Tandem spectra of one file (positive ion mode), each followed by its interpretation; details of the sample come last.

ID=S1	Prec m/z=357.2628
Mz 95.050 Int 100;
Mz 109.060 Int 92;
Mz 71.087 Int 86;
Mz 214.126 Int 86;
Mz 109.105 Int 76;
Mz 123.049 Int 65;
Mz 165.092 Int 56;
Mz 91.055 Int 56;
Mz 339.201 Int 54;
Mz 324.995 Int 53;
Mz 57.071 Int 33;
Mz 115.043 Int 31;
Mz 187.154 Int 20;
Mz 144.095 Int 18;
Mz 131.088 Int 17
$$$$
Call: Best ion formula, uncertain: C20H37O5+. RT = 18.7 min

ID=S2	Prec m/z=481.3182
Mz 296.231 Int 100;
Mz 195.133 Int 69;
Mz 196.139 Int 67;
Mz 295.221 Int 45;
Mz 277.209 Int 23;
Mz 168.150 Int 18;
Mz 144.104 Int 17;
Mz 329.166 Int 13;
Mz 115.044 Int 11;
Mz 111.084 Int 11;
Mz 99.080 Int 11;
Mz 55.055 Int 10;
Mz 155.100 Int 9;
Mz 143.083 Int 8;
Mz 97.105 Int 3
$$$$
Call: Composition C23H46NO9+; not identified further. The selected precursor is its M+1 isotope peak. RT = 18.9 min

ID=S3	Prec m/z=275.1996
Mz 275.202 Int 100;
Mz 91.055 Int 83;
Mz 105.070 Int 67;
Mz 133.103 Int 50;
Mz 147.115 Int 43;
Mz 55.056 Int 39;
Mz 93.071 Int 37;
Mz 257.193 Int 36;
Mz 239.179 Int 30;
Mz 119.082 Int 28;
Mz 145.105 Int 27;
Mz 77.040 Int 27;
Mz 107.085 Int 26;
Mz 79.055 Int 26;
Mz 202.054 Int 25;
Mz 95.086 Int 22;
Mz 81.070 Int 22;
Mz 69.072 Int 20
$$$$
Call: Composition C18H27O2+; not identified further. May be an in-source fragment. RT = 19.3 min

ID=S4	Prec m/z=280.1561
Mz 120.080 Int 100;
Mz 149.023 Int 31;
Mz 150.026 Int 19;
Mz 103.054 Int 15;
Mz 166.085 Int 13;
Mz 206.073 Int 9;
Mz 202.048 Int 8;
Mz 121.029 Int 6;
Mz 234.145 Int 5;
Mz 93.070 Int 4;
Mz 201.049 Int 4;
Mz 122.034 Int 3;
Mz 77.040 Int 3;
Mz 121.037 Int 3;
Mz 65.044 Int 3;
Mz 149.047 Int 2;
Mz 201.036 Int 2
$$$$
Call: Small ions: 120.080 C8H10N+, 103.054 C8H7+. Commonly read as 120.080 (phenylalanine immonium), though other structures fit. Ranked ion formulas (unconfirmed): C12H26NO4S+ (score 0.09, explains 52%). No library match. RT = 18.8 min

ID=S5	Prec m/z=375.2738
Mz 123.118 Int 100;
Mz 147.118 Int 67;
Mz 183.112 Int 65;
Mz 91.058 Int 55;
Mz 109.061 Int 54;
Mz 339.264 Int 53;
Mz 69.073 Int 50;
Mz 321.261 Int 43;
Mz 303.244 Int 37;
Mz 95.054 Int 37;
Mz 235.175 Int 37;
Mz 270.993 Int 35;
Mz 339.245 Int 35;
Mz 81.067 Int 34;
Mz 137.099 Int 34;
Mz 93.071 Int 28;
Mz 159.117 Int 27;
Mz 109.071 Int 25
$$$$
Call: Composition C20H39O6+; not identified further. This scan alone may not settle the call. Much of the strong signal is not assigned to this ion. RT = 18.6 min

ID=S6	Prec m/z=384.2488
Mz 160.134 Int 100 C8H18NO2+;
Mz 86.097 Int 89 C5H12N+;
Mz 197.128 Int 73 C10H17N2O2+;
Mz 84.044 Int 17 C4H6NO+;
Mz 129.071 Int 10;
Mz 93.069 Int 6 C7H9+;
Mz 169.131 Int 3
$$$$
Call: Best ion formula, uncertain: C19H34N3O5+. RT = 18.9 min

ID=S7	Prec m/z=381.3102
Mz 363.299 Int 100 C22H39N2O2+ (H2O lost);
Mz 346.274 Int 76 C22H36NO2+ (H2O + NH3 lost);
Mz 72.083 Int 30;
Mz 229.189 Int 29;
Mz 364.289 Int 26;
Mz 328.259 Int 22;
Mz 145.104 Int 19;
Mz 178.118 Int 17;
Mz 93.070 Int 14 C7H9+;
Mz 89.110 Int 14;
Mz 187.112 Int 14 C13H15O+;
Mz 345.275 Int 11;
Mz 67.055 Int 9 C5H7+;
Mz 159.113 Int 9 C7H15N2O2+;
Mz 300.227 Int 9;
Mz 91.057 Int 8;
Mz 363.262 Int 8;
Mz 328.270 Int 7
$$$$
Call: Likely formula C22H40N2O3 ([M+H]+, ion C22H41N2O3+). RT = 19.4 min

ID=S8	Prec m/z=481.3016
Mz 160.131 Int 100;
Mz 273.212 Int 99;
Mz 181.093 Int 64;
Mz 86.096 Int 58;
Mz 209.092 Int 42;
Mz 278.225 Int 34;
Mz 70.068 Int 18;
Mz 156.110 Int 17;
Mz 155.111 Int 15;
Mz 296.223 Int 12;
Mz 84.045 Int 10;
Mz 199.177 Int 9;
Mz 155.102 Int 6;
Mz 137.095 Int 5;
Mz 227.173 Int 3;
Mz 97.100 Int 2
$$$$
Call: Mass differences fit C8H13NO5 to 278.225. Small ions: 86.096 C5H12N+, 84.045 C4H6NO+. Commonly read as 86.096 (leucine or isoleucine immonium), though other structures fit. Formula: undetermined. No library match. RT = 19.1 min

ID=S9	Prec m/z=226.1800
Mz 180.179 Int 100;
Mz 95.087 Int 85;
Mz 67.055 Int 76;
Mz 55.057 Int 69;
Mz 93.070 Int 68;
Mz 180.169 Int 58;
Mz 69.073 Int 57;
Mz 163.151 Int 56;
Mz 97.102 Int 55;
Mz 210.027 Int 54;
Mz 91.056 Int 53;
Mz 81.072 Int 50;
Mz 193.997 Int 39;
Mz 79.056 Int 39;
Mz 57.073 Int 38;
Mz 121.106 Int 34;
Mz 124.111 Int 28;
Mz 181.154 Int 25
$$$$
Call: Likely formula C13H23NO2 ([M+H]+, ion C13H24NO2+). Much of the strong signal is not assigned to this ion. RT = 19.4 min

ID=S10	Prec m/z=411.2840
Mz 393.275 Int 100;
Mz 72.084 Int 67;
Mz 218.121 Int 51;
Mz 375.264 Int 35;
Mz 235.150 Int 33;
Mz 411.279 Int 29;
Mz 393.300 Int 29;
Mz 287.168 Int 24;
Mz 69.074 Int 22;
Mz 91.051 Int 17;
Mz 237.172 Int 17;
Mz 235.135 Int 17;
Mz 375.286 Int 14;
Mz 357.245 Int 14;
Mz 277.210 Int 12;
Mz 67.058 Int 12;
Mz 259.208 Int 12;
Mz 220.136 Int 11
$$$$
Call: Best ion formula, uncertain: C22H39N2O5+. This scan alone may not settle the call. RT = 19.2 min

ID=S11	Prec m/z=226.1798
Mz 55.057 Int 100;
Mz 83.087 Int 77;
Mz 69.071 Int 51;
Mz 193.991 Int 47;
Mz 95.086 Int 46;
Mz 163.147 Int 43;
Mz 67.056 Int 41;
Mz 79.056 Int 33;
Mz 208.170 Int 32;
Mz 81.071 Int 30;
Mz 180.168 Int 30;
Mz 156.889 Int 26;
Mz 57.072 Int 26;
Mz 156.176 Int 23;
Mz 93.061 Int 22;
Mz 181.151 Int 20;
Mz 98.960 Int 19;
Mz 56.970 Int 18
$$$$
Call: Composition C13H24NO2+; not identified further. Much of the strong signal is not assigned to this ion. RT = 19.5 min

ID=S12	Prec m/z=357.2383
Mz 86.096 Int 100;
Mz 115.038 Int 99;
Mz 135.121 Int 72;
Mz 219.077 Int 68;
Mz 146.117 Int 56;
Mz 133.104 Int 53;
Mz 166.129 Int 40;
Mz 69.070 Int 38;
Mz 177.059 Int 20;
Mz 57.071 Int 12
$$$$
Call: Small ions: 86.096 C5H12N+, 69.070 C5H9+. Commonly read as 86.096 (leucine or isoleucine immonium), though other structures fit. Formula: undetermined. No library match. RT = 19.4 min

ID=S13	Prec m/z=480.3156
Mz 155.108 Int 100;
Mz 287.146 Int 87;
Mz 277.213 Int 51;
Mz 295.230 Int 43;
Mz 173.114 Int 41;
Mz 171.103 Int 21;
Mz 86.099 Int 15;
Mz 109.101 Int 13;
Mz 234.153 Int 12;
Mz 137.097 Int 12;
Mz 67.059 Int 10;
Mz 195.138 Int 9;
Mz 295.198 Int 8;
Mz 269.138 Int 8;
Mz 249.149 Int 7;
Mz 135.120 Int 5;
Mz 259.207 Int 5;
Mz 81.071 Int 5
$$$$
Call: Likely formula C23H42O9 ([M+NH4]+, ion C23H46NO9+). Much of the strong signal is not assigned to this ion. RT = 18.5 min

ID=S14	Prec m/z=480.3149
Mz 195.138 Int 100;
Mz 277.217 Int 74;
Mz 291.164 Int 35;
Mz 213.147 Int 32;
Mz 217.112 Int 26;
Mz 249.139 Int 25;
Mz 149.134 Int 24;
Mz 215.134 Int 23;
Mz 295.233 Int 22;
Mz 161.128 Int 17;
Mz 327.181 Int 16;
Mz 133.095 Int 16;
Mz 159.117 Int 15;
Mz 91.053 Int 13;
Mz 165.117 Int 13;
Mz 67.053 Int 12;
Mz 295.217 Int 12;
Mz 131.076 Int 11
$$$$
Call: Best ion formula, uncertain: C23H46NO9+. This scan alone may not settle the call. RT = 18.7 min

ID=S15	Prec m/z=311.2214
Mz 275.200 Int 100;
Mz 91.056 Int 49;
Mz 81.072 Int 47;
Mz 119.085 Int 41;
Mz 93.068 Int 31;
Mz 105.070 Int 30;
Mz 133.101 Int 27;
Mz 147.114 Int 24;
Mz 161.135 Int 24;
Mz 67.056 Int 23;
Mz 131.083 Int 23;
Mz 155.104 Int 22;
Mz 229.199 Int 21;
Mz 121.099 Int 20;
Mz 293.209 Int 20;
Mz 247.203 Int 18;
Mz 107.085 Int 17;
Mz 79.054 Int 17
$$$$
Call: Composition C18H31O4+; not identified further. Much of the strong signal is not assigned to this ion. RT = 19.0 min

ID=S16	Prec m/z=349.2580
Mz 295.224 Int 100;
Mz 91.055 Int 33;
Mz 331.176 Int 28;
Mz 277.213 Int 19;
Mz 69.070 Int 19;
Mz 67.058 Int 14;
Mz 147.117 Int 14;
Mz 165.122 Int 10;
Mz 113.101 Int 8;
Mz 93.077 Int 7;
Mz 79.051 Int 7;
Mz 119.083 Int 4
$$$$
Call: Best ion formula, uncertain: C18H37O6+. This scan alone may not settle the call. RT = 18.5 min

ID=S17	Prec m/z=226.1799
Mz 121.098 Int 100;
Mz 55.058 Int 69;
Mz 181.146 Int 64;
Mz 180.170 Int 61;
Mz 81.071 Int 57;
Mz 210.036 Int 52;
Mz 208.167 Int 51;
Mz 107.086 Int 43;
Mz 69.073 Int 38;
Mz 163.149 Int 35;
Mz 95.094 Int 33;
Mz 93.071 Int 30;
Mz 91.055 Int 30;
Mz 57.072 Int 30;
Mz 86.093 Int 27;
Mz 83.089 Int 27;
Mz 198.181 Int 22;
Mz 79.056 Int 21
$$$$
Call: Best ion formula, uncertain: C13H24NO2+. Much of the strong signal is not assigned to this ion. RT = 19.4 min

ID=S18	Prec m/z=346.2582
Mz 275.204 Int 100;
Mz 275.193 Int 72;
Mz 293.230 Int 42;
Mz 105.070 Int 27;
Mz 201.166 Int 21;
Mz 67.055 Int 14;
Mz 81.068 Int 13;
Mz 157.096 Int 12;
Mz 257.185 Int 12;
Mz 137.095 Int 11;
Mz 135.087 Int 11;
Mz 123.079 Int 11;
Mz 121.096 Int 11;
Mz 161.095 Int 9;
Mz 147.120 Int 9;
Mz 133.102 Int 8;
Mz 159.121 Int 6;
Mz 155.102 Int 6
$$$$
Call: Best ion formula, uncertain: C18H36NO5+. This scan alone may not settle the call. Much of the strong signal is not assigned to this ion. RT = 18.7 min

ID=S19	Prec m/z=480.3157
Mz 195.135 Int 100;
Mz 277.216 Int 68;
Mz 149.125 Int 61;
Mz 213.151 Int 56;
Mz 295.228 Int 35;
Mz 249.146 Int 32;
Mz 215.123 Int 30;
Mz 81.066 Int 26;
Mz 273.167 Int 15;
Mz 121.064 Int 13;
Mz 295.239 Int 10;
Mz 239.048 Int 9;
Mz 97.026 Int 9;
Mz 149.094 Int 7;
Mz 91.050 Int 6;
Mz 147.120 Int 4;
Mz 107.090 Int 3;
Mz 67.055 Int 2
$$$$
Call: Composition C23H46NO9+; not identified further. This scan alone may not settle the call. Much of the strong signal is not assigned to this ion. RT = 18.7 min

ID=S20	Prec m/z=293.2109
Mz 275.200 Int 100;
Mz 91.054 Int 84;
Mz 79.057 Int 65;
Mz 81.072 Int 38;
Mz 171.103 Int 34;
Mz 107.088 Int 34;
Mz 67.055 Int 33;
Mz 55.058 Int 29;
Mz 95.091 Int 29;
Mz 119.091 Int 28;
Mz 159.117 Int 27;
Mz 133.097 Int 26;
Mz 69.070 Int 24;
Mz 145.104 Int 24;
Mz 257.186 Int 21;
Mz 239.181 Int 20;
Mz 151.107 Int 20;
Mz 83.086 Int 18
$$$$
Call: Composition C18H29O3+; not identified further. RT = 18.9 min

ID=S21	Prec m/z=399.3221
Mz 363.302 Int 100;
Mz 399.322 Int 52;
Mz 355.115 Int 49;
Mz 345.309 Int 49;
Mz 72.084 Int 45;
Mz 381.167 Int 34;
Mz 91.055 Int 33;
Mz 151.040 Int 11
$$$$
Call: Mass differences fit 2 H2O to 363.302. Small ions: 91.055 C7H7+. Commonly read as 91.055 (benzyl or tropylium), though other structures fit. Formula: undetermined. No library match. RT = 18.8 min

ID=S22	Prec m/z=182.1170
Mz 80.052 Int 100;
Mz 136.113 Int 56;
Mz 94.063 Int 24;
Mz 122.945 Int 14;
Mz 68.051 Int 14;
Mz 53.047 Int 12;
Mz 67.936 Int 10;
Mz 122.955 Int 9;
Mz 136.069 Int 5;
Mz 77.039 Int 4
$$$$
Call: Composition C10H16NO2+; not identified further. This scan alone may not settle the call. Much of the strong signal is not assigned to this ion. RT = 19.4 min

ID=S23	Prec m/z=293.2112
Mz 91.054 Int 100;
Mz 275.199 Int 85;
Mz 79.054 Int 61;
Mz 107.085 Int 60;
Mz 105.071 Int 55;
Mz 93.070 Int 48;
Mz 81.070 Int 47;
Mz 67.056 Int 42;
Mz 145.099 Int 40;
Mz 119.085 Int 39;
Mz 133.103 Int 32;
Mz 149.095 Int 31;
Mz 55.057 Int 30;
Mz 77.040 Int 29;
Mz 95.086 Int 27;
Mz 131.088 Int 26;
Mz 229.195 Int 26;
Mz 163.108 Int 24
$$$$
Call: Composition C18H29O3+; not identified further. RT = 19.0 min

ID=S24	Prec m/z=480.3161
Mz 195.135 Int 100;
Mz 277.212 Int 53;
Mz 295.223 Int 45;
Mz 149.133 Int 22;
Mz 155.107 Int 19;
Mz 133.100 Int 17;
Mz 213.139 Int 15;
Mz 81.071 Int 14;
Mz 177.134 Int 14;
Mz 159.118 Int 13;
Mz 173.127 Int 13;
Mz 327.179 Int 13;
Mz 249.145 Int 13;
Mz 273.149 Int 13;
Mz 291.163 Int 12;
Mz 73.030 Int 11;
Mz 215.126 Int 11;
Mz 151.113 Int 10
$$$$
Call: Small ions: 151.113 C10H15O+, 149.133 C11H17+. Formula: undetermined. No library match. RT = 19.0 min

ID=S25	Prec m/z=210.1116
Mz 136.112 Int 100 C9H14N+ (C2H2O3 lost);
Mz 146.097 Int 97 C10H12N+ (CH2O2 + H2O lost);
Mz 108.045 Int 94 C6H6NO+;
Mz 164.107 Int 83 C10H14NO+ (CH2O2 lost);
Mz 80.051 Int 60;
Mz 68.053 Int 54;
Mz 182.121 Int 51;
Mz 131.074 Int 40 C9H9N+•;
Mz 69.071 Int 39;
Mz 96.046 Int 29;
Mz 130.063 Int 23;
Mz 134.062 Int 14;
Mz 94.068 Int 11;
Mz 70.068 Int 8;
Mz 122.099 Int 8;
Mz 67.041 Int 6;
Mz 53.042 Int 5;
Mz 117.056 Int 4
$$$$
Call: Best ion formula, uncertain: C11H16NO3+. This spectrum alone may not be enough to confirm it. RT = 19.2 min.
Ranked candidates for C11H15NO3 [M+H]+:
- 2-(2-formylpyrrol-1-yl)-4-methylpentanoic acid, CC(C)CC(C(=O)O)n1cccc1C=O (0.18)
- 2-(2-formylpyrrol-1-yl)-3-methylpentanoic acid, CCC(C)C(C(=O)O)n1cccc1C=O (0.11)
- 6-(5-formyl-1H-pyrrol-2-yl)hexanoic acid, O=Cc1ccc(CCCCCC(=O)O)[nH]1 (0.04)
- other (0.67)

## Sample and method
Source given for the study: vinegar
Mass spectrometer: Agilent 5977B,  TripleTOF5600
Material: commercial vinegar
Dataset: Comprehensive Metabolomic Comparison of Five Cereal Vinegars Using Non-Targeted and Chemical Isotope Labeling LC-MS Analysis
Keywords: GC-MS, LC-MS
MassIVE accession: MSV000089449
